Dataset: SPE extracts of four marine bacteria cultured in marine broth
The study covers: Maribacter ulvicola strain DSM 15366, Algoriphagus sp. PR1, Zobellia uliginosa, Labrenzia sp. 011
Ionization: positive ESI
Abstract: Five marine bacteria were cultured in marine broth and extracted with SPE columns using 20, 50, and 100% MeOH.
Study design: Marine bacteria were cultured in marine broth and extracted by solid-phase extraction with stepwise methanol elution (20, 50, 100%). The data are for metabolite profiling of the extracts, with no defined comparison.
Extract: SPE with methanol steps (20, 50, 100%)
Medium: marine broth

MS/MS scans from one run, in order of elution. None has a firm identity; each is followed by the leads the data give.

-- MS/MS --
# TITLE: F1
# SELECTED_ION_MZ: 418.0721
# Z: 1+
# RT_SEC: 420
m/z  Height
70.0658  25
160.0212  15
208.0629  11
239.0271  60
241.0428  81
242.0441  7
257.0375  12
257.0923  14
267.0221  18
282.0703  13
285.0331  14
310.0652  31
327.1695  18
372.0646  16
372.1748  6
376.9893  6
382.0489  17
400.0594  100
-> Low-mass fragments fit 70.0658 C4H8N+. Often a marker: 70.0658 (proline immonium); isomers are possible. Tentative formulas, best first: C17H21ClNO7S+ (90% of fragment height).

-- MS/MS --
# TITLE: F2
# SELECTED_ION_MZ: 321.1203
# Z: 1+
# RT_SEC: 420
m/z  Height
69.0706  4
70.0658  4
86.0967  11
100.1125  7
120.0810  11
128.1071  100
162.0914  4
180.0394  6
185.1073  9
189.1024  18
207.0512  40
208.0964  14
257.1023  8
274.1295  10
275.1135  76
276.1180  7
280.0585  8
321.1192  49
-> Losses from the precursor: CH2O2 to 275.1135. Low-mass fragments fit 128.1071 C7H14NO+, 120.0810 C8H10N+, 100.1125 C6H14N+, 86.0967 C5H12N+. Tentative formulas, best first: C14H17N4O5+ (85% of fragment height).

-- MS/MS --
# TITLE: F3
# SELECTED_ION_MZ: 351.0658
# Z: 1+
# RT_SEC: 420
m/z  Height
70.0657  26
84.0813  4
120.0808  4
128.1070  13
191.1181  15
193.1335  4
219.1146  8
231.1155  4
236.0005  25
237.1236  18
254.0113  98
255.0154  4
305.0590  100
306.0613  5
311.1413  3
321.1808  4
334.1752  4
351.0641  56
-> [M+H]+ of C17H16Cl2N2O2; best candidate, uncertain: Cc1ccc(C2N(c3ccc(Cl)c(Cl)c3)C(=O)C3CCCN32)o1.
Structure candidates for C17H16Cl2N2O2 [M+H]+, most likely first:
  Cc1ccc(C2N(c3ccc(Cl)c(Cl)c3)C(=O)C3CCCN32)o1 70%
  not listed 30%
Annotated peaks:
  70.0657 C4H8N+
  84.0813 C5H10N+
  120.0808 C8H10N+
  128.1070 C7H14NO+
  191.1181 C11H15N2O+
  305.0590 C16H15Cl2N2+
  351.0641 C17H17Cl2N2O2+ (precursor)

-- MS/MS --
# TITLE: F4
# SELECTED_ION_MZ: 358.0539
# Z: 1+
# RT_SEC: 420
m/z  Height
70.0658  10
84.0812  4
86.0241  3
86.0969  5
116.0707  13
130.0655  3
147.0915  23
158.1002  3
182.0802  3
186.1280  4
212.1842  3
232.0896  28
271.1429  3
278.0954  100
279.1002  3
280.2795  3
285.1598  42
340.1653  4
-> Low-mass fragments fit 147.0915 C9H11N2+, 116.0707 C5H10NO2+, 86.0969 C5H12N+, 70.0658 C4H8N+.

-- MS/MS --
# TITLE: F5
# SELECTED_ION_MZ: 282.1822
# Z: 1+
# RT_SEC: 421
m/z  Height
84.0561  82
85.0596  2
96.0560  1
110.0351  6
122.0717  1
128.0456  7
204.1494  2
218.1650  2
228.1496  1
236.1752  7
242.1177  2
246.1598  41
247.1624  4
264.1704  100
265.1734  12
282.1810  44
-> Ion C14H24N3O3+, likely [M+H]+ of C14H23N3O3; structure open.
Structure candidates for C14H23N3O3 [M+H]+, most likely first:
  CC(CCCCCCC(=O)c1[nH]cnc1N)CC(=O)O (in silico) 9%
  CCC(CCCCCCC(=O)c1[nH]cnc1N)C(=O)O (in silico) 4%
  not listed 87%
Annotated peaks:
  84.0561 C3H6N3+
  110.0351 C4H4N3O+
  128.0456 C4H6N3O2+
  236.1752 C13H22N3O+
  246.1598 C14H20N3O+
  264.1704 C14H22N3O2+
  282.1810 C14H24N3O3+ (precursor)

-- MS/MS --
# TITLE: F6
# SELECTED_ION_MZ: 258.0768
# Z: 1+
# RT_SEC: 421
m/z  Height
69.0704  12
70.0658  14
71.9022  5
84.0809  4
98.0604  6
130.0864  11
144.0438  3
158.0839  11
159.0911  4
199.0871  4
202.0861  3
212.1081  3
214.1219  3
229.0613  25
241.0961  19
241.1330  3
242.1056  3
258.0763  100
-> Low-mass fragments fit 70.0658 C4H8N+. Often a marker: 70.0658 (proline immonium); isomers are possible.

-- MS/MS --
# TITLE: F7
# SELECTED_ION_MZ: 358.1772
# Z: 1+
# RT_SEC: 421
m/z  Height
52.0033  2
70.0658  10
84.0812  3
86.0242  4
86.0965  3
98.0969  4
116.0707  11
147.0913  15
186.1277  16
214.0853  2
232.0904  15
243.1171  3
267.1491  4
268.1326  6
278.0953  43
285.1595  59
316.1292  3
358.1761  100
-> Low-mass fragments fit 147.0913 C9H11N2+, 116.0707 C5H10NO2+, 98.0969 C6H12N+, 86.0965 C5H12N+, 86.0242 C3H4NO2+, 84.0812 C5H10N+, 70.0658 C4H8N+. Often a marker: 70.0658 (proline immonium); isomers are possible.

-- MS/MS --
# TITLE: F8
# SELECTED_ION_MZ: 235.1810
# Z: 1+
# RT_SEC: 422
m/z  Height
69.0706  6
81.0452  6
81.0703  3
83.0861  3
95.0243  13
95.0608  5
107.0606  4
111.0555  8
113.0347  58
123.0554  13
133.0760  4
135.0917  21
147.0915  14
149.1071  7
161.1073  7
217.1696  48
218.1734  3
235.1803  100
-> Best ion formula, uncertain: C14H23N2O+.
Annotated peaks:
  69.0706 C5H9+
  81.0452 C4H5N2+
  81.0703 C6H9+
  83.0861 C6H11+
  95.0243 C4H3N2O+
  95.0608 C5H7N2+
  107.0606 C6H7N2+
  111.0555 C5H7N2O+
  123.0554 C6H7N2O+
  133.0760 C8H9N2+
  135.0917 C8H11N2+
  147.0915 C9H11N2+
  149.1071 C9H13N2+
  161.1073 C10H13N2+
  217.1696 C14H21N2+
  235.1803 C14H23N2O+ (precursor)
